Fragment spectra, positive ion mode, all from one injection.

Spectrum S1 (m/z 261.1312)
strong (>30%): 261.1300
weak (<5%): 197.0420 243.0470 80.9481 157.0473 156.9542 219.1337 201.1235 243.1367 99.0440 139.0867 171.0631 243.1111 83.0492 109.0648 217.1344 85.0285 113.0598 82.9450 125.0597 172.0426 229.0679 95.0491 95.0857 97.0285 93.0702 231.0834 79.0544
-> Best ion formula, uncertain: C10H22NaO6+. This scan alone may not settle the call. Eluted at 0.8 min.

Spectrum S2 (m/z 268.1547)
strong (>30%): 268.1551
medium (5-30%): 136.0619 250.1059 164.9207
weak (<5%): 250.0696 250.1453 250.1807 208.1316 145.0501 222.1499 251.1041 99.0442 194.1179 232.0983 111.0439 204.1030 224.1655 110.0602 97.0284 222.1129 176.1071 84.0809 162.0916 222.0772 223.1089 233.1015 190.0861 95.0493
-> Best ion formula, uncertain: C14H22NO4+. This scan alone may not settle the call. Eluted at 0.8 min.

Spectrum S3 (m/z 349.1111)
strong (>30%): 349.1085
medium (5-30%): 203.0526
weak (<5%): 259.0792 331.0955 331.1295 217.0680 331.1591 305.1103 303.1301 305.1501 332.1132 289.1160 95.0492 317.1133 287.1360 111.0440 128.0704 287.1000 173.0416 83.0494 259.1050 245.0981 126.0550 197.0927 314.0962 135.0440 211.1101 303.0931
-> Losses from the precursor: C5H8O4 to 217.0680, C6H10O4 to 203.0526. Small ions: 128.0704 C6H10NO2+, 126.0550 C6H8NO2+, 111.0440 C6H7O2+, 95.0492 C6H7O+, 83.0494 C5H7O+. Eluted at 0.8 min.

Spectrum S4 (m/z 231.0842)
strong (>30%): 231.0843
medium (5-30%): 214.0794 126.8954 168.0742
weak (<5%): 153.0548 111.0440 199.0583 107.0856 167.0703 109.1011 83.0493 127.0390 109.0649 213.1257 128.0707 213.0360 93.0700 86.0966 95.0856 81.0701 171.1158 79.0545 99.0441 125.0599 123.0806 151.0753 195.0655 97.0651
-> Losses from the precursor: CH4O to 199.0583. Small ions: 128.0707 C6H10NO2+, 111.0440 C6H7O2+, 107.0856 C8H11+, 93.0700 C7H9+, 81.0701 C6H9+, 79.0545 C6H7+. Eluted at 0.8 min.

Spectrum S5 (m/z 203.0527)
strong (>30%): 99.0441 [C5H7O2+] 203.0527 [precursor] 141.0911
medium (5-30%): 95.0856 123.0805 99.0805 81.0701 97.0649 120.8784 111.0442 [C6H7O2+ (loss of H5NaO4)]
weak (<5%): 111.0805 83.0493 [C5H7O+] 101.0600 100.0245 179.9812 113.0964 129.0548 197.9919 79.0545 81.0336
-> Best ion formula, uncertain: C6H12NaO6+. This scan alone may not settle the call. Eluted at 0.8 min.

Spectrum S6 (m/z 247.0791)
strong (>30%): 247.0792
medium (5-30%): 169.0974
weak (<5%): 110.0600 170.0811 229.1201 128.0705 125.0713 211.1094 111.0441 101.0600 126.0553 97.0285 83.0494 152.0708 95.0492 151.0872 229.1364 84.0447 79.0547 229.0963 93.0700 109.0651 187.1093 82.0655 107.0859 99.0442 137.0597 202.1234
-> Best ion formula, uncertain: C8H16NaO7+. Eluted at 0.8 min.

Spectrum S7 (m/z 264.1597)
strong (>30%): 264.1599 [precursor]
medium (5-30%): 144.0657 [C6H10NO3+] 246.1138
weak (<5%): 218.1183 [C13H16NO2+ (loss of C2H6O)] 101.0599 [C5H9O2+] 246.1517 111.0442 [C6H7O2+] 220.1320 247.1125 142.0500 [C6H8NO3+] 204.1010 [C12H14NO2+ (loss of C3H8O)] 211.0967 126.0549 [C6H8NO2+] 202.1229 [C13H16NO+ (loss of C2H6O2)] 86.0601 [C4H8NO+] 190.1227 [C12H16NO+ (loss of C3H6O2)] 229.0699 190.0708 99.0442 [C5H7O2+] 202.0863 [C12H12NO2+ (loss of C3H10O)] 178.0864 [C10H12NO2+ (loss of C5H10O)] 229.1073 211.0601 176.0710 [C10H10NO2+ (loss of C5H12O)] 190.0867 [C11H12NO2+ (loss of C4H10O)] 112.0756 [C6H10NO+] 83.0493 [C5H7O+] 174.1273 [C12H16N+ (loss of C3H6O3)]
-> Best ion formula, uncertain: C15H22NO3+. Eluted at 0.8 min.

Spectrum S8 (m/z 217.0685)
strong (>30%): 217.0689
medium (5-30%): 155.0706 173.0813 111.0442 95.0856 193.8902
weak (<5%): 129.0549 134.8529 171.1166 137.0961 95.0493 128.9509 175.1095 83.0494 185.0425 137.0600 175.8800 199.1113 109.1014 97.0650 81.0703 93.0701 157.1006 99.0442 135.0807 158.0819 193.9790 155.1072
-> Likely formula C7H14O6 ([M+Na]+, ion C7H14NaO6+). Eluted at 0.8 min.

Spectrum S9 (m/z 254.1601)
strong (>30%): 141.0548 [C7H9O3+] 127.0391 [C6H7O3+] 149.0234 87.0442 [C4H7O2+] 236.0922 89.0598 [C4H9O2+] 97.0285 [C5H5O2+] 83.0492 [C5H7O+] 208.0963 201.0761 219.1022 99.0441 [C5H7O2+] 236.1642
medium (5-30%): 236.1297 101.0235 [C4H5O3+] 81.0335 [C5H5O+] 195.1131 169.0494 126.0919 111.0441 [C6H7O2+] 149.0961 137.0603 [C8H9O2+] 208.1328 85.0287 [C4H5O2+] 237.1504 119.0851 [C9H11+] 95.0855 [C7H11+] 113.0596 [C6H9O2+]
-> The ion is C10H24NO6+. This scan alone may not settle the call. Eluted at 0.9 min.

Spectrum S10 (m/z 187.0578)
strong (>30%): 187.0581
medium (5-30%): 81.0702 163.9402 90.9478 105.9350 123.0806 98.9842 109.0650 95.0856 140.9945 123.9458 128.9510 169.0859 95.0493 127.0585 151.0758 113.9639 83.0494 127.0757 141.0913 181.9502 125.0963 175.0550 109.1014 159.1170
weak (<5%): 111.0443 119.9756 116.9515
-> Best ion formula, uncertain: C6H12NaO5+. This scan alone may not settle the call. Eluted at 0.9 min.

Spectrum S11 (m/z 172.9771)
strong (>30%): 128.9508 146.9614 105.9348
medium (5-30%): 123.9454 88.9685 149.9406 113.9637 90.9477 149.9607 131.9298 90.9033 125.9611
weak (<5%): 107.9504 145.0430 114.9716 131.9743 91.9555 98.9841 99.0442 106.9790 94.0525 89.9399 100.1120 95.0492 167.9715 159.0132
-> Reads as inorganic or metal-containing ion. Eluted at 0.9 min.

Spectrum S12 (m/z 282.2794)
strong (>30%): 282.2791 [precursor] 97.1013 [C7H13+] 247.2424 [C18H31+ (loss of H2O + NH3)] 83.0858 [C6H11+] 95.0855 [C7H11+] 81.0701 [C6H9+] 135.1172 [C10H15+] 265.2527 [C18H33O+ (loss of NH3)] 121.1015 [C9H13+]
medium (5-30%): 149.1329 [C11H17+] 111.1168 [C8H15+] 114.0916 [C6H12NO+] 97.0646 [C6H9O+] 100.0760 [C5H10NO+] 109.1012 [C8H13+] 123.1169 [C9H15+] 93.0700 [C7H9+] 107.0856 [C8H11+] 111.0806 [C7H11O+] 163.1481 125.0963 [C8H13O+] 265.1142 265.1436 97.0285 95.0491 [C6H7O+] 139.1119 [C9H15O+] 85.1014 [C6H13+] 190.0865
-> Tentatively the lipid FA 18:1 amide (C18H35NO, [M+H]+). Eluted at 0.9 min.

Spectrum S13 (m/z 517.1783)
strong (>30%): 130.0500 [C5H8NO3+] 168.0656 [C8H10NO3+] 259.0927 [C10H15N2O6+] 84.0446 [C4H6NO+] 213.0872 [C9H13N2O4+] 241.0822 [C10H13N2O5+] 196.0606 [C9H10NO4+] 147.0766 [C5H11N2O3+] 102.0551 [C4H8NO2+] 471.1728 [C19H27N4O10+ (loss of CH2O2)]
medium (5-30%): 150.0551 [C8H8NO2+] 195.0766 [C9H11N2O3+] 453.1619 [C19H25N4O9+ (loss of CH2O2 + H2O)] 342.1299 [C14H20N3O7+] 325.1034 [C14H17N2O7+] 122.0600 [C7H8NO+] 499.1671 [C20H27N4O11+ (loss of H2O)] 214.0712 [C9H12NO5+] 454.1465 [C19H24N3O10+ (loss of CH5NO2)] 388.1352 [C15H22N3O9+] 276.1195 [C10H18N3O6+] 297.1082 [C13H17N2O6+] 258.1090 [C10H16N3O5+] 435.1502 517.1761 [precursor] 129.0659 [C5H9N2O2+] 279.0978 [C13H15N2O5+] 167.0819 [C8H11N2O2+]
-> Best ion formula, uncertain: C20H29N4O12+. Likely class: Carboxylic acids and derivatives. Eluted at 0.9 min.

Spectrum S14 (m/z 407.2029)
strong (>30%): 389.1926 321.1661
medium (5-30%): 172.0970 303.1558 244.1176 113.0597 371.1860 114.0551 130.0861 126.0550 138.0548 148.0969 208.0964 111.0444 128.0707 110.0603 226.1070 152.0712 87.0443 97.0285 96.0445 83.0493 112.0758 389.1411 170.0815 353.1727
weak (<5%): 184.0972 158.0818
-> Losses from the precursor: H2O to 389.1926. Tentative formulas, best first: C17H31N2O9+ (score 0.76, explains 92%). Top candidate: [M+H]+ of C17H30N2O9. Assuming C17H31N2O9+: main product ions: 389.1926 C17H29N2O8+, 321.1661 C13H25N2O7+, 303.1558 C13H23N2O6+, 244.1176 C11H18NO5+, 226.1070 C11H16NO4+, 208.0964 C11H14NO3+, 184.0972 C9H14NO3+, 172.0970 C8H14NO3+, 170.0815 C8H12NO3+, 158.0818 C7H12NO3+, 152.0712 C8H10NO2+, 148.0969 C6H14NO3+, 138.0548 C7H8NO2+, 130.0861 C6H12NO2+, 128.0707 C6H10NO2+, 126.0550 C6H8NO2+, 114.0551 C5H8NO2+, 113.0597 C6H9O2+, 112.0758 C6H10NO+, 111.0444 C6H7O2+, 110.0603 C6H8NO+, 97.0285 C5H5O2+, 96.0445 C5H6NO+, 87.0443 C4H7O2+, 83.0493 C5H7O+. Eluted at 0.9 min.

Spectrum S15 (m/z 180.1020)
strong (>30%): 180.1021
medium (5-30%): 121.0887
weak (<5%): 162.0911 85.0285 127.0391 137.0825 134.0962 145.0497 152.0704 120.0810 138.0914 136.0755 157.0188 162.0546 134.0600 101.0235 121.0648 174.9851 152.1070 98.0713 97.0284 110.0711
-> Losses from the precursor: H2O to 162.0911, C2H4 to 152.0704, CH2O2 to 134.0962, C2H4O2 to 120.0810. Tentative formulas, best first: C10H14NO2+ (score 0.89, explains 65%). Top candidate: [M+H]+ of C10H13NO2. Assuming C10H14NO2+: main product ions: 162.0911 C10H12NO+, 152.1070 C9H14NO+, 152.0704 C8H10NO2+, 138.0914 C8H12NO+, 136.0755 C8H10NO+, 134.0962 C9H12N+, 134.0600 C8H8NO+, 121.0648 C8H9O+, 120.0810 C8H10N+, 97.0284 C5H5O2+, 85.0285 C4H5O2+. Eluted at 0.9 min.

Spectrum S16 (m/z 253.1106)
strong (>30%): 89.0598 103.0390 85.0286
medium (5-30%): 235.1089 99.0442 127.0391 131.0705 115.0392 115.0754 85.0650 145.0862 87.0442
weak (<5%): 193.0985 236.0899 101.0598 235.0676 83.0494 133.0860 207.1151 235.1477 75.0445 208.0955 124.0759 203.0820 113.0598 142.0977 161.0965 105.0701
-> Small ions: 145.0862 C7H13O3+, 131.0705 C6H11O3+, 115.0754 C6H11O2+, 103.0390 C4H7O3+, 89.0598 C4H9O2+, 87.0442 C4H7O2+, 85.0650 C5H9O+. Often a marker: 89.0598 (polyethylene glycol unit); isomers are possible. Tentative formulas, best first: C10H21O5S+ (score 0.34, explains 77%). Eluted at 0.9 min.

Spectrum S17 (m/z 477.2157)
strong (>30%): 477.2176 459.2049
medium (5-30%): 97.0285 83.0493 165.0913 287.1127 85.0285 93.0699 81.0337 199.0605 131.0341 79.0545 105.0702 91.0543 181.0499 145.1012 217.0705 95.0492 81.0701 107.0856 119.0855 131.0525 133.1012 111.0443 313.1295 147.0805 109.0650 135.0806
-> Losses from the precursor: H2O to 459.2049. Small ions: 165.0913 C10H13O2+, 145.1012 C11H13+, 135.0806 C9H11O+, 133.1012 C10H13+, 131.0341 C5H7O4+, 119.0855 C9H11+, 111.0443 C6H7O2+, 109.0650 C7H9O+, 107.0856 C8H11+, 105.0702 C8H9+, 97.0285 C5H5O2+, 95.0492 C6H7O+, 93.0699 C7H9+, 91.0543 C7H7+, 85.0285 C4H5O2+, 83.0493 C5H7O+, 81.0701 C6H9+, 81.0337 C5H5O+, 79.0545 C6H7+. Often a marker: 91.0543 (benzyl or tropylium); isomers are possible. Tentative formulas, best first: C22H39O7P2+ (score 0.36, explains 100%); C22H37O9S+ (score 0.25, explains 100%). Eluted at 1.0 min.

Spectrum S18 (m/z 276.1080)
strong (>30%): 138.0551 [C7H8NO2+]
medium (5-30%): 144.0657 [C6H10NO3+] 126.0550 [C6H8NO2+] 181.0860 [C10H13O3+ (loss of CH5NO4)] 168.0657 [C8H10NO3+] 223.0970 241.1071 186.0767 [C8H12NO4+ (loss of C3H6O3)] 98.0601 [C5H8NO+] 84.0445 [C4H6NO+] 111.0441 [C6H7O2+] 96.0444 [C5H6NO+] 230.1188 85.0286 [C4H5O2+]
weak (<5%): 195.1017 259.1138 109.0285 125.0598 258.1131 177.0907 195.0653 127.0389 184.0969 99.0440 241.0704 110.0602 113.0596 83.0494
-> Likely N-Acetylmuramic Acid, CC(=O)NC1C(O)OC(CO)C(O)C1OC(C)C(=O)O (C11H19NO8, [M+H-H2O]+). Likely class: Organooxygen compounds. Eluted at 1.0 min.
Ranked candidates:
  N-Acetylmuramic Acid, CC(=O)NC1C(O)OC(CO)C(O)C1OC(C)C(=O)O as [M+H-H2O]+ 73%
  CC(O)=NC1C2OCC(O2)C(O)C1OC(C)C(=O)O as [M+H]+ 13%
  other 14%

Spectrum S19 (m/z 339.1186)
strong (>30%): 339.1197 [precursor] 321.1083 [C15H17N2O6+ (loss of H2O)]
medium (5-30%): 321.1456 293.1133 [C14H17N2O5+ (loss of CH2O2)] 275.1027 [C14H15N2O4+ (loss of CH2O2 + H2O)] 303.0975 [C15H15N2O5+ (loss of 2 H2O)] 303.1338 322.1402 322.0908 232.0974 [C13H14NO3+] 275.1385 277.1188 [C14H17N2O4+ (loss of CH2O3)] 276.0879 204.1016 [C12H14NO2+] 124.0757 [C7H10NO+] 165.0910 [C10H13O2+] 175.0753 [C11H11O2+] 85.0285 [C4H5O2+] 279.0983 [C13H15N2O5+ (loss of C2H4O2)] 138.0550 [C7H8NO2+] 304.0831 95.0493 [C6H7O+] 137.0598 [C8H9O2+] 109.0649 [C7H9O+] 110.0601 [C6H8NO+] 247.1071 [C13H15N2O3+ (loss of C2H4O4)] 293.1490 159.0805 [C11H11O+]
-> Likely formula C15H18N2O7 ([M+H]+, ion C15H19N2O7+). Eluted at 1.0 min.

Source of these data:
Source given for the study: environmental samples
Mass spectrometer: Q Exactive
Study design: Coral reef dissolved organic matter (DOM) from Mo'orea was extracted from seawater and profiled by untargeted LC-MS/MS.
Setting: coral reef, Mo'orea
Material: seawater DOM (PPL extract)
Method: Q Exactive LC-MS/MS, PPL extract
Dataset: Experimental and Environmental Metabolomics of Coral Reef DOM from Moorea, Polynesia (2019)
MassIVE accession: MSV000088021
